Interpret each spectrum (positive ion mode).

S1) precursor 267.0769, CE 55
136.0615 [100]
70.0659 [14] (C4H8N+)
203.0785 [10] (C9H12N2NaO2+)
125.0707 [10] (C6H9N2O+)
176.0558 [9]
168.1077 [6]
63.9499 [6]
59.0112 [6]
Interpretation: [M+Na]+ of C10H16N2O3S; a weak lead is Cyclo(L-Pro-OMet), C[S+]([O-])CCC1NC(=O)C2CCCN2C1=O or something close to it. Another ion of the same compound would help confirm this. Retention 71 s.

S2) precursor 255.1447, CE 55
70.0658 [100] (C4H8N+)
167.1177 [56] (C9H15N2O+)
98.0604 [43] (C5H8NO+)
195.1126 [40] (C10H15N2O2+)
125.0709 [34] (C6H9N2O+)
238.1182 [14] (C11H16N3O3+)
113.0712 [13] (C5H9N2O+)
122.0967 [7] (C8H12N+)
196.1155 [4]
168.1209 [4]
169.1335 [2]
97.0766 [2]
88.0760 [2]
71.0691 [2]
Interpretation: Likely formula C11H18N4O3 ([M+H]+, ion C11H19N4O3+). Retention 71 s.
Ranked candidates for C11H18N4O3 [M+H]+: 20% NC(=O)NCCCC1NC(=O)C2CCCN2C1=O (in silico); 80% something else

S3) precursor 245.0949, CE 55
125.0709 [100] (C6H9N2O+)
181.0968 [68] (C9H13N2O2+)
70.0658 [24] (C4H8N+)
153.1020 [21] (C8H13N2O+)
84.0449 [11] (C4H6NO+)
87.0443 [5] (C4H7O2+)
182.1001 [4]
126.0743 [3]
153.0659 [3]
144.1015 [2]
74.0608 [2]
102.0558 [2]
Interpretation: [M+H]+ of C10H16N2O3S; a weak lead is Cyclo(L-Pro-OMet), C[S+]([O-])CCC1NC(=O)C2CCCN2C1=O or something close to it. Retention 72 s.
Ranked candidates for C10H16N2O3S [M+H]+: 63% Cyclo(L-Pro-OMet), C[S+]([O-])CCC1NC(=O)C2CCCN2C1=O; 37% something else

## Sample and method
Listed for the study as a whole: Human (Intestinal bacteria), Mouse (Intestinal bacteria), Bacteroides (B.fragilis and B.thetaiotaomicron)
MS platform: Thermo Q-Exactive HF
Preparation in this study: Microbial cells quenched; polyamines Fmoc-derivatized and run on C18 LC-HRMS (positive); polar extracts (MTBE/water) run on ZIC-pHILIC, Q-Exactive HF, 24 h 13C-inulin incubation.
Method: Fmoc-derivatization-LC-HRMS
Time: 24 h
Treatment: 13C-labelled inulin tracer
Material: culture medium supernatant
Study: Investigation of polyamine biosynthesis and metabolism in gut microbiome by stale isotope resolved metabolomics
